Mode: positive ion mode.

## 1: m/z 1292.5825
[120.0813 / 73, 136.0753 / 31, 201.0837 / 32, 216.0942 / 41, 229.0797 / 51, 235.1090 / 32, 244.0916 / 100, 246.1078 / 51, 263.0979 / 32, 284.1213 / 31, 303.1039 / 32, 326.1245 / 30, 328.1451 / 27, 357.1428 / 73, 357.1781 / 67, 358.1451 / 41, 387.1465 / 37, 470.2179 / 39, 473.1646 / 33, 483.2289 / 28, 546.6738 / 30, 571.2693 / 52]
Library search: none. No confident formula. Low-mass fragments fit 120.0813 C8H10N+. tR 7.1 min.

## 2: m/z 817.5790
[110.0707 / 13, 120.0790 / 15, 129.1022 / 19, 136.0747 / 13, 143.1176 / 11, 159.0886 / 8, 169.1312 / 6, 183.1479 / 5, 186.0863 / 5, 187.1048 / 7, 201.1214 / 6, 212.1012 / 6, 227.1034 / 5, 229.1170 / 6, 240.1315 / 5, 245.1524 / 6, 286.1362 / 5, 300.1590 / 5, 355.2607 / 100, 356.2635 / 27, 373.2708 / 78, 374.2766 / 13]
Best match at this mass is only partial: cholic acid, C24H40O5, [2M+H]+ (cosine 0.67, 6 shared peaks). No confident formula. Low-mass fragments fit 143.1176 C7H15N2O+, 110.0707 C5H8N3+. tR 6.8 min.

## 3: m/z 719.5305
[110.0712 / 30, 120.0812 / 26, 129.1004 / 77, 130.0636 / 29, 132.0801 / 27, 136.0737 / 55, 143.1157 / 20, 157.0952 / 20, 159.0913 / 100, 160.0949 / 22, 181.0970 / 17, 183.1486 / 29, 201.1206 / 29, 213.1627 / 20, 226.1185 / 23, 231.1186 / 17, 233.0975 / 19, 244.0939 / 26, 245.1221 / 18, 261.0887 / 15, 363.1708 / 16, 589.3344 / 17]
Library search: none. No confident formula. Low-mass fragments fit 159.0913 C10H11N2+, 132.0801 C9H10N+, 120.0812 C8H10N+. tR 7.3 min.

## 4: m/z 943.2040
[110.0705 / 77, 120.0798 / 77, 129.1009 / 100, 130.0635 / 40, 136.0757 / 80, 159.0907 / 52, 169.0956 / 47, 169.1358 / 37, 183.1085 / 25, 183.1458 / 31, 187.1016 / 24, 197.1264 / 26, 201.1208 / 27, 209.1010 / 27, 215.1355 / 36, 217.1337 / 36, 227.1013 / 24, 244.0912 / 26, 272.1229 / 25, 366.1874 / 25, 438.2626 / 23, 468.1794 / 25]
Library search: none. No confident formula. Low-mass fragments fit 159.0907 C10H11N2+, 136.0757 C8H10NO+, 120.0798 C8H10N+, 110.0705 C5H8N3+. tR 6.9 min.

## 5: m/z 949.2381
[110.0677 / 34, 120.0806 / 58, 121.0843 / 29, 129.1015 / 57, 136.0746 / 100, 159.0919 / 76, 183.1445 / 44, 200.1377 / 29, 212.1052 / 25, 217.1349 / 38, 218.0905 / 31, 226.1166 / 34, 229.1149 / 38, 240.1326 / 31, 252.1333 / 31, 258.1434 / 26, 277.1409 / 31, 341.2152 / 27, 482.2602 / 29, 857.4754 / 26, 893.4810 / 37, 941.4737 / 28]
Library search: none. No confident formula. Low-mass fragments fit 120.0806 C8H10N+. tR 7.3 min.

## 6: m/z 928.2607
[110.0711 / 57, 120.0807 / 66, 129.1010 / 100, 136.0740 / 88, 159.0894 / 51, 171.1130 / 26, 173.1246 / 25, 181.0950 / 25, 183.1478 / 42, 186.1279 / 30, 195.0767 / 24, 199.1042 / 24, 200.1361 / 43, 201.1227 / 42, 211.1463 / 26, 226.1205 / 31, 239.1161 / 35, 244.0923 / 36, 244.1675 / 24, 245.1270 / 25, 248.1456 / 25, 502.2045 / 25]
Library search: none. No confident formula. Low-mass fragments fit 120.0807 C8H10N+. tR 7.3 min.

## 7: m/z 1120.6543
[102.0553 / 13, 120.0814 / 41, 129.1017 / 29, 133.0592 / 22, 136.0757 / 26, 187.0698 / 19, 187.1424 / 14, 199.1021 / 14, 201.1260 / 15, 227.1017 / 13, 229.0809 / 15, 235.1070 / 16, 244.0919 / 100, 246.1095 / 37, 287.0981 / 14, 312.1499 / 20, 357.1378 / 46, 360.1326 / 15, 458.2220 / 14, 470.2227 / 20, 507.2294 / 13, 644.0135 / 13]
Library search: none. No confident formula. Low-mass fragments fit 136.0757 C8H10NO+, 102.0553 C4H8NO2+. tR 7.1 min.

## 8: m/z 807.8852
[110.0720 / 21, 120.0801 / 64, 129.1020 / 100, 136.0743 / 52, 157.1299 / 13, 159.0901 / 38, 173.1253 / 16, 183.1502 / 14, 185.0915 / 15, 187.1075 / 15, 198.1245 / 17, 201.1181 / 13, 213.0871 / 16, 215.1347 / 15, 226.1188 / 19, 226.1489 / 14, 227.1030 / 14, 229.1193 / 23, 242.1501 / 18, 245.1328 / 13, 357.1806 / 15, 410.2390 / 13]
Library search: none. No confident formula. Low-mass fragments fit 120.0801 C8H10N+. tR 6.9 min.

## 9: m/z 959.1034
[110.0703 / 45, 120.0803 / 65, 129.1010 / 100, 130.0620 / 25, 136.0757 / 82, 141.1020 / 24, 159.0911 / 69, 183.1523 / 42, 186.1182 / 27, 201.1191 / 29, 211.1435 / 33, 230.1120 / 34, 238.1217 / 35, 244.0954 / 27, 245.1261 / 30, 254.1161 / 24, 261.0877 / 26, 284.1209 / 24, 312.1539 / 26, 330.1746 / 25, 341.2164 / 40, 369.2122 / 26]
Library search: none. No confident formula. Low-mass fragments fit 159.0911 C10H11N2+, 141.1020 C7H13N2O+, 136.0757 C8H10NO+, 120.0803 C8H10N+, 110.0703 C5H8N3+. tR 7.3 min.

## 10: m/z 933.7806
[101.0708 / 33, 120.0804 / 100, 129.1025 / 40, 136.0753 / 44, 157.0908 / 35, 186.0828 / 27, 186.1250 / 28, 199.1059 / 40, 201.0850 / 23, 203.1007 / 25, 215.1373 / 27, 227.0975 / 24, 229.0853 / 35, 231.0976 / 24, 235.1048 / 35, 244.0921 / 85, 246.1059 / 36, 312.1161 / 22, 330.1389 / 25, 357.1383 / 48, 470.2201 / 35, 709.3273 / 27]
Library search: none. No confident formula. Low-mass fragments fit 120.0804 C8H10N+, 101.0708 C4H9N2O+. tR 7.0 min.

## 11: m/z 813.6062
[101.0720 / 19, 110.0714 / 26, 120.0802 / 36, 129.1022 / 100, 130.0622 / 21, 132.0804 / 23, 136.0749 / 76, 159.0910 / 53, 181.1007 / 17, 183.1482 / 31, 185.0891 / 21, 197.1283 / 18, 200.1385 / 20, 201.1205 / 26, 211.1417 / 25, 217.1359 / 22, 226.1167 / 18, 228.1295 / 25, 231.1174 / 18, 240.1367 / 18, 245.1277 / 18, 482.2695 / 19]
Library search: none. No confident formula. Low-mass fragments fit 159.0910 C10H11N2+, 132.0804 C9H10N+, 120.0802 C8H10N+. tR 7.2 min.

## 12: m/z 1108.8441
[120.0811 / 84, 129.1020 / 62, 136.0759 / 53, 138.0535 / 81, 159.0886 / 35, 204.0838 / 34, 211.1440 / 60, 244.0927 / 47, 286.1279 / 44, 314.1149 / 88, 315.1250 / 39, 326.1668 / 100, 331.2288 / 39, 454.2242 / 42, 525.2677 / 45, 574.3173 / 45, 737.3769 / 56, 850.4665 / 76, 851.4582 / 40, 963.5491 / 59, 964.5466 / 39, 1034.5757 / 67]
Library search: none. No confident formula. Low-mass fragments fit 136.0759 C8H10NO+, 120.0811 C8H10N+. tR 7.5 min.

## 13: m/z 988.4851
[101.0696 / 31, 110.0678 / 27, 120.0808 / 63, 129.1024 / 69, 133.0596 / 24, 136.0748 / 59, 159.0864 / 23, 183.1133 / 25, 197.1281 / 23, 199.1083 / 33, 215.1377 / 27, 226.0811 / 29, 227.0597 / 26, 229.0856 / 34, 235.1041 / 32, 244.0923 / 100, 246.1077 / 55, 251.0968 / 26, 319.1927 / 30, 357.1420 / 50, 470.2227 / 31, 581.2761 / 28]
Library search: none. No confident formula. Low-mass fragments fit 120.0808 C8H10N+, 101.0696 C4H9N2O+. tR 7.1 min.

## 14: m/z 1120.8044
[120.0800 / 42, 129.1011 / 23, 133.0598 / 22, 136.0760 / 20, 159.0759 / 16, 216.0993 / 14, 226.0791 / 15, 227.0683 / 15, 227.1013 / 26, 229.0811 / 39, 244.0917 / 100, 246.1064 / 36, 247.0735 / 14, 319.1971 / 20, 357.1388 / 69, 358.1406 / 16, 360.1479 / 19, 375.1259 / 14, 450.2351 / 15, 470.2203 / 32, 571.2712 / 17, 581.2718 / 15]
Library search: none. No confident formula. Low-mass fragments fit 136.0760 C8H10NO+, 120.0800 C8H10N+. tR 7.0 min.

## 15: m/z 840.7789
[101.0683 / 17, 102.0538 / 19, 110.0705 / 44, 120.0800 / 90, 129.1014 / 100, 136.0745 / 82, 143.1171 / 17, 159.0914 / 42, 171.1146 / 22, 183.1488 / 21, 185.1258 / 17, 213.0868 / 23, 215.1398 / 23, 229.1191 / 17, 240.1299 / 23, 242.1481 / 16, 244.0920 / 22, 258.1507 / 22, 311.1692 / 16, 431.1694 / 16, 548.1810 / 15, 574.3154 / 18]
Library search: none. No confident formula. Low-mass fragments fit 120.0800 C8H10N+, 110.0705 C5H8N3+, 102.0538 C4H8NO2+. tR 7.5 min.

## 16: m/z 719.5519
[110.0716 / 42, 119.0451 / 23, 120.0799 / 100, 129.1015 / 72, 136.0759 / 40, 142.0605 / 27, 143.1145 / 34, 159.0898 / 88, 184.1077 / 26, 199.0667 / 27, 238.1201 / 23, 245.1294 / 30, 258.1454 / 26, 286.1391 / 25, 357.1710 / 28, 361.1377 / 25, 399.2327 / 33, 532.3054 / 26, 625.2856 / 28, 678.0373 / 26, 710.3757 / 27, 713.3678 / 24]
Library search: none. No confident formula. Low-mass fragments fit 136.0759 C8H10NO+, 120.0799 C8H10N+. tR 7.5 min.

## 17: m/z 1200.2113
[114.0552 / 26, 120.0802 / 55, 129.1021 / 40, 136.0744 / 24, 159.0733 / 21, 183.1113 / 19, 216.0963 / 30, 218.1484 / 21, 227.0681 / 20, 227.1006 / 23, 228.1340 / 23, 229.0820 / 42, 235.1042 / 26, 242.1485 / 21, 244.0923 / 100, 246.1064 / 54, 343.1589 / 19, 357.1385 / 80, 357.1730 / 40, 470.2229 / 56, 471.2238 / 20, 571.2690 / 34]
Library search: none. No confident formula. Low-mass fragments fit 120.0802 C8H10N+, 114.0552 C5H8NO2+. tR 6.9 min.

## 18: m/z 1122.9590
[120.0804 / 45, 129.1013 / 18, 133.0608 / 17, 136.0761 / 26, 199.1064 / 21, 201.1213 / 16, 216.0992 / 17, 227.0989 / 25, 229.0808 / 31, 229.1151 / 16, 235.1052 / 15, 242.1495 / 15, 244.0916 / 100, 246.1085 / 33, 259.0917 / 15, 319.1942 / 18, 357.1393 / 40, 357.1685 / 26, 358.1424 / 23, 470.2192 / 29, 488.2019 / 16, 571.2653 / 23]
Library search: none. No confident formula. Low-mass fragments fit 136.0761 C8H10NO+, 120.0804 C8H10N+. tR 7.0 min.

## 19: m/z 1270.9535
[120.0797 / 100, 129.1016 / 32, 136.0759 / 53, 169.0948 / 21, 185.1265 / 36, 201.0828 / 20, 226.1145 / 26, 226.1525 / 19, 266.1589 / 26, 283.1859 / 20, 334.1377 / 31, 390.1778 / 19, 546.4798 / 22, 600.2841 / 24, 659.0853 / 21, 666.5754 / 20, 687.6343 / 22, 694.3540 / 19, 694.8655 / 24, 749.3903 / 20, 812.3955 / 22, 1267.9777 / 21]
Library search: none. No confident formula. Low-mass fragments fit 136.0759 C8H10NO+, 120.0797 C8H10N+. tR 6.7 min.

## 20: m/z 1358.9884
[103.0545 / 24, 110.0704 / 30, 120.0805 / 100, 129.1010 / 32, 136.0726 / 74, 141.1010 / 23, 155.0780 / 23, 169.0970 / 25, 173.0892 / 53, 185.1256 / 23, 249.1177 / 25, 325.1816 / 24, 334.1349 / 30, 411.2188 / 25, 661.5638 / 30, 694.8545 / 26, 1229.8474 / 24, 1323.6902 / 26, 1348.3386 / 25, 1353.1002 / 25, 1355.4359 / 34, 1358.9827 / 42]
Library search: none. No confident formula. Low-mass fragments fit 120.0805 C8H10N+, 110.0704 C5H8N3+, 103.0545 C8H7+. tR 6.8 min.

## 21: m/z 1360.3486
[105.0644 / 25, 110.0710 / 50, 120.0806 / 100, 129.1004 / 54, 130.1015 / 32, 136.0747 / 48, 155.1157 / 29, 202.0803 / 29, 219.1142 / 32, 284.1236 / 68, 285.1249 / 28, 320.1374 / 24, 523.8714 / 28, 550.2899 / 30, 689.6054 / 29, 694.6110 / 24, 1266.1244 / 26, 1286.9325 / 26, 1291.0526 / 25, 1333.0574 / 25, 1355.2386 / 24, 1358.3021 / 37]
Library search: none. No confident formula. Low-mass fragments fit 120.0806 C8H10N+. tR 6.7 min.

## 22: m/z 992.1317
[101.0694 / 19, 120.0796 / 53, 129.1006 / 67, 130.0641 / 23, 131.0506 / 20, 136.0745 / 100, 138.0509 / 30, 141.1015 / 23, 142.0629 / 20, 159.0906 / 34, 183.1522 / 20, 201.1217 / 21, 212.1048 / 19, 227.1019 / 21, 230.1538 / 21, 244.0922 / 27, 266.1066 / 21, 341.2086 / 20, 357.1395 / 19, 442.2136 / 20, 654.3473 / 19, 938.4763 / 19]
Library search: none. No confident formula. Low-mass fragments fit 159.0906 C10H11N2+, 130.0641 C9H8N+, 120.0796 C8H10N+. tR 7.4 min.

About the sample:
Species: Mus musculus
Instrument: maXis
Preparation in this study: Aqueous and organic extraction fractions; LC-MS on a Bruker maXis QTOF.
Extract: aqueous
Study: Mouse dataset
MassIVE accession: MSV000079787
